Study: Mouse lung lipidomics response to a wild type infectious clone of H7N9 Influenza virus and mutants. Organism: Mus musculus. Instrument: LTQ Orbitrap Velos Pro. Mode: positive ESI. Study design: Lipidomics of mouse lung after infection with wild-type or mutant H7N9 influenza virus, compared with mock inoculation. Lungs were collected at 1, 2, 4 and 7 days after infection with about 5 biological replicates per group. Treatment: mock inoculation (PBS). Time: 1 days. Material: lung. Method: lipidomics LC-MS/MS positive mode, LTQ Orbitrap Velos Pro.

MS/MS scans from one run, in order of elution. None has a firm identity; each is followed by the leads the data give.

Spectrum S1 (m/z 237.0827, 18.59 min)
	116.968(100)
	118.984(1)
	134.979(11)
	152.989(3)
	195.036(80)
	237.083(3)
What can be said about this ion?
Reads as calcium adduct ion (CaC8H21O3S+).

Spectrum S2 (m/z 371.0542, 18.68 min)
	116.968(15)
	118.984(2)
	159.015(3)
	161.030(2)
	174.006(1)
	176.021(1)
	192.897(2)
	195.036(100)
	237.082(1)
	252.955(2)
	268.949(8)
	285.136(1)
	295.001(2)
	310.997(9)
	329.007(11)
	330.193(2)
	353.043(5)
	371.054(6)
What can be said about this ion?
Likely metal adduct ion.

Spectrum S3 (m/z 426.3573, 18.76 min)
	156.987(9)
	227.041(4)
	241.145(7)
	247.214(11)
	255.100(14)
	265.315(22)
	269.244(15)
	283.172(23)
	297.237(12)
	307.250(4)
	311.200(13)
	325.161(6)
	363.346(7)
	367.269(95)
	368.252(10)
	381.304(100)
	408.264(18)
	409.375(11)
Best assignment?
Ion formula probably C25H48NO4+. This scan alone may not settle the call.

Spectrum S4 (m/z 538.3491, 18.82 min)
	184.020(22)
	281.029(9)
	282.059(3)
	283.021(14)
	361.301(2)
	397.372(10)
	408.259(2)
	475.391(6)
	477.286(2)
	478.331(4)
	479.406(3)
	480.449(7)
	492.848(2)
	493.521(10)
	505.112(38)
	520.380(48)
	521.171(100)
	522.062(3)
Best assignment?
The ion is C26H53NO8P+. This scan alone may not settle the call. Much of the strong signal is not assigned to this ion.

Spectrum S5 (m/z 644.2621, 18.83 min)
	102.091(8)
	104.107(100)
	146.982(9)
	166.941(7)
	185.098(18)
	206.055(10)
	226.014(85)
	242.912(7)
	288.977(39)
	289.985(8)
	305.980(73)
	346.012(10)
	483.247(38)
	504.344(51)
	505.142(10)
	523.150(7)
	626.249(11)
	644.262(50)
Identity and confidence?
By mass alone: 104.107 C5H14NO+, 102.091 C5H12NO+. Often a marker: 104.107 (choline); isomers are possible. No confident formula. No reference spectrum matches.

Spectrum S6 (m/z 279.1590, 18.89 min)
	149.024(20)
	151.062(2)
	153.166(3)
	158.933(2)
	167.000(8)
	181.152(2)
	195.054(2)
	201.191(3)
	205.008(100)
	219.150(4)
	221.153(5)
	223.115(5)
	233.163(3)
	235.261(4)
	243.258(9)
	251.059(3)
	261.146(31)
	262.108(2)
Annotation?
Ion formula probably C16H23O4+. Much of the strong signal is not assigned to this ion.

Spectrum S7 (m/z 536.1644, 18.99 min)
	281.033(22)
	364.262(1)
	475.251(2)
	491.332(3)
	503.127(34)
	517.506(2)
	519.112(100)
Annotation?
Likely siloxane background ion. This scan alone may not settle the call.

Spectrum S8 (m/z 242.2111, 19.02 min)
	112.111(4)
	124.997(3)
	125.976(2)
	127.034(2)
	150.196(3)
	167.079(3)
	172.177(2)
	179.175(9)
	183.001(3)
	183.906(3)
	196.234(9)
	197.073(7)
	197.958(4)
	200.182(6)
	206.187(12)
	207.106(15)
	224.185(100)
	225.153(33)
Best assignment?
Ion formula probably C14H28NO2+. Much of the strong signal is not assigned to this ion.

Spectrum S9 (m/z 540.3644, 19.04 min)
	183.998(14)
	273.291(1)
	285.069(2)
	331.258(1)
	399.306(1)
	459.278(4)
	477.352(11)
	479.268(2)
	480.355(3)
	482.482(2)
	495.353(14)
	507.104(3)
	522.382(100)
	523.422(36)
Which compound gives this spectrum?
The ion is C26H55NO8P+. This scan alone may not settle the call. Much of the strong signal is not assigned to this ion.

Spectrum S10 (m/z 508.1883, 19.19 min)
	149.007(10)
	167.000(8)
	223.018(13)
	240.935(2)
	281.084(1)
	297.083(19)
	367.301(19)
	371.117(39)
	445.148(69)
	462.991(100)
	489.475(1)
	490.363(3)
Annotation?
Likely siloxane background ion. This scan alone may not settle the call.

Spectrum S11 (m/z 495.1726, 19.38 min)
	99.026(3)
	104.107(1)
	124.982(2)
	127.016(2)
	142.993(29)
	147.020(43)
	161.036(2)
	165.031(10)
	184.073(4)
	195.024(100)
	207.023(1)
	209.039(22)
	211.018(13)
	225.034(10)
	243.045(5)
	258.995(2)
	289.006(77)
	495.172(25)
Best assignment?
Candidate ion formulas, none certain: C19H32N2O11P+ (score 0.19, explains 95%). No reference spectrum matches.

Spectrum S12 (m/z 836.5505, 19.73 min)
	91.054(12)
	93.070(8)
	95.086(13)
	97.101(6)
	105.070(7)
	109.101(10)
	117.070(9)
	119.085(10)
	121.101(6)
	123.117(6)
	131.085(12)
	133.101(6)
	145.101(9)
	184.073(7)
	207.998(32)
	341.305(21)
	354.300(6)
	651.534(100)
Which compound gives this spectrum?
By mass alone: 145.101 C11H13+, 133.101 C10H13+, 131.085 C10H11+, 123.117 C9H15+, 121.101 C9H13+, 119.085 C9H11+, 117.070 C9H9+, 109.101 C8H13+, 105.070 C8H9+, 97.101 C7H13+, 95.086 C7H11+, 93.070 C7H9+, 91.054 C7H7+. No confident formula. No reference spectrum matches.

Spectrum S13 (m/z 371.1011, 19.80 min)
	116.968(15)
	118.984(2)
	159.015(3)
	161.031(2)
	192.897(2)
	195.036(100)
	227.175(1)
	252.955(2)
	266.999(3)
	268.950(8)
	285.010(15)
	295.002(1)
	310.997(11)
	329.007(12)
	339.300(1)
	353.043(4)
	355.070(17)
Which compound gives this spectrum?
Likely siloxane background ion. This scan alone may not settle the call.

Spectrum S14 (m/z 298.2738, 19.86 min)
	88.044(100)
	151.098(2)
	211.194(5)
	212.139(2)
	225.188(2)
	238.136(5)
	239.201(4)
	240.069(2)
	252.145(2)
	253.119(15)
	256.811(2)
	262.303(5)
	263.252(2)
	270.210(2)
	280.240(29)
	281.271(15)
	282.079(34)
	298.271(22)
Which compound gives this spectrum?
Ion formula probably C18H36NO2+. Much of the strong signal is not assigned to this ion.

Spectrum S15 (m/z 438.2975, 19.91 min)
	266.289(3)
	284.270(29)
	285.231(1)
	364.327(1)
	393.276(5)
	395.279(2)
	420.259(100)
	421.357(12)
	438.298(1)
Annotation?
The ion is C21H45NO6P+. This scan alone may not settle the call. Much of the strong signal is not assigned to this ion.

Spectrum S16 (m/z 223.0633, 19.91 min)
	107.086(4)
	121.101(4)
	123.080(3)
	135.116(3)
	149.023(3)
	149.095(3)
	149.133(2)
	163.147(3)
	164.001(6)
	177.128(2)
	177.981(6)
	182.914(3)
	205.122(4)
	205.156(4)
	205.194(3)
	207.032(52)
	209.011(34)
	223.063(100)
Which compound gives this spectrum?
By mass alone: 107.086 C8H11+. No confident formula. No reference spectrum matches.

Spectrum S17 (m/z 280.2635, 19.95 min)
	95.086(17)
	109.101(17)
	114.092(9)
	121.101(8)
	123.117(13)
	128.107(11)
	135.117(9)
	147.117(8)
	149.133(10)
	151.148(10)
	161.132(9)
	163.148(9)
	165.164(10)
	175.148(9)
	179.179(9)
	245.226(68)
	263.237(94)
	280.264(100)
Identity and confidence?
Likely the lipid FA 18:2 amide (C18H33NO, [M+H]+).
Fragment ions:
95.086 = C7H11+
109.101 = C8H13+
114.092 = C6H12NO+
121.101 = C9H13+
123.117 = C9H15+
128.107 = C7H14NO+
135.117 = C10H15+
147.117 = C11H15+
149.133 = C11H17+
151.148 = C11H19+
163.148 = C12H19+
165.164 = C12H21+
179.179 = C13H23+
245.226 = C18H29+ (H2O + NH3 lost)
263.237 = C18H31O+ (NH3 lost)
280.264 = C18H34NO+ precursor

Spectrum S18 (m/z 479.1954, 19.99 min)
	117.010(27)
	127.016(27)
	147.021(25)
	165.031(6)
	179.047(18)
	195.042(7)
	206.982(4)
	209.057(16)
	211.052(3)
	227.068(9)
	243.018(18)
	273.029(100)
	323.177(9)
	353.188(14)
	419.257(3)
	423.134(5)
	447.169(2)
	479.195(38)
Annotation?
C21H37O8P2+; most likely C21H36O8P2 as [M+H]+. No structure assigned.
Possible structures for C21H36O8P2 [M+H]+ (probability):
13% COP(=O)(OC)OCC1(CO)COP(Oc2ccc(C(C)(C)C)cc2C(C)(C)C)OC1 (in silico)
87% other
Fragment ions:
127.016 = C2H8O4P+
147.021 = C5H8O3P+
165.031 = C5H10O4P+
179.047 = C6H12O4P+
195.042 = C6H12O5P+
209.057 = C7H14O5P+
243.018 = C6H13O6P2+
273.029 = C7H15O7P2+
323.177 = C18H28O3P+
353.188 = C19H30O4P+
423.134 = C17H29O8P2+ (C4H8 lost)
479.195 = C21H37O8P2+ precursor

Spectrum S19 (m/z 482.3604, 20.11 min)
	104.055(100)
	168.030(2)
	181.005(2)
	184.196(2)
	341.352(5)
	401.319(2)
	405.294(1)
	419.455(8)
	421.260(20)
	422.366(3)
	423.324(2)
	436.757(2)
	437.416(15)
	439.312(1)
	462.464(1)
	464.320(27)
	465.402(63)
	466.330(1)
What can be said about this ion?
The ion is C24H53NO6P+. This scan alone may not settle the call. Much of the strong signal is not assigned to this ion.

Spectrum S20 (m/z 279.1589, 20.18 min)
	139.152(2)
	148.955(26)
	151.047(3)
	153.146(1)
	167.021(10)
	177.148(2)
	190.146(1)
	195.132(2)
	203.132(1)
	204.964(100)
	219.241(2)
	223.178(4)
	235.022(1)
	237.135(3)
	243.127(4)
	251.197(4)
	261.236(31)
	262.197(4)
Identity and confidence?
The ion is C16H23O4+. This scan alone may not settle the call. Much of the strong signal is not assigned to this ion.

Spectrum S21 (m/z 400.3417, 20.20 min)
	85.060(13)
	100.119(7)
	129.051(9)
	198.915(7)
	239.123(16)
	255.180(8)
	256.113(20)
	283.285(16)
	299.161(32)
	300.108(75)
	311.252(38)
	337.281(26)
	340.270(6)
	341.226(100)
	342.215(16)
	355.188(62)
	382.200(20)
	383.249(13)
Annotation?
Ion formula probably C23H46NO4+. Much of the strong signal is not assigned to this ion.

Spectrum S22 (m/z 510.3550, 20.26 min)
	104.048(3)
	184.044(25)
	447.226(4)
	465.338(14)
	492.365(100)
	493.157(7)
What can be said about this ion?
Ion formula probably C25H53NO7P+. Much of the strong signal is not assigned to this ion.

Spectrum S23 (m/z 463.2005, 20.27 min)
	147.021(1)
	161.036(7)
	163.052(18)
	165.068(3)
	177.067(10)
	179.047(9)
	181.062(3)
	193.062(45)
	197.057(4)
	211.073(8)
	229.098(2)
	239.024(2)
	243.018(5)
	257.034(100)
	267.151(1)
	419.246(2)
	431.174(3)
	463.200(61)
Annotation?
Candidate ion formulas, none certain: C21H37O7P2+ (score 0.32, explains 97%). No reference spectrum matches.

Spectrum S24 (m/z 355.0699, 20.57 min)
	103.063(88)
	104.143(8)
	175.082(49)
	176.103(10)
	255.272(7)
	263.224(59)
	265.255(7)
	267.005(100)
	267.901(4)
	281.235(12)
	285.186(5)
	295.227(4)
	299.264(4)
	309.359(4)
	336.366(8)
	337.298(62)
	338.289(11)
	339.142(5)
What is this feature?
Likely siloxane background ion. This scan alone may not settle the call.

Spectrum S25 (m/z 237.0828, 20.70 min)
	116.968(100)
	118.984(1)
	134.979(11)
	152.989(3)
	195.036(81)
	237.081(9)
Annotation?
Reads as calcium adduct ion (CaC8H21O3S+).
